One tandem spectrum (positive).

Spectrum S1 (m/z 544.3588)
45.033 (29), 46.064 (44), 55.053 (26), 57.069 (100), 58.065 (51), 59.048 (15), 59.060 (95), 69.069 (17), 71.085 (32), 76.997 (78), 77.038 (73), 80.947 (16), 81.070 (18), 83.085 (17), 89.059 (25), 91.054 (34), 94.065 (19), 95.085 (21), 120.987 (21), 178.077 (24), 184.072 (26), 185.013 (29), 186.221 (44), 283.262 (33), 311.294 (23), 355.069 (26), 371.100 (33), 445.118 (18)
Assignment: Small ions: 94.065 C6H8N+, 91.054 C7H7+, 83.085 C6H11+, 81.070 C6H9+, 71.085 C5H11+. It comes off at 1260 s.

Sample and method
Species named by the depositors: Water
Sample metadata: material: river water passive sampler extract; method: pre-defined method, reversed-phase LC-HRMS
Tags: Network
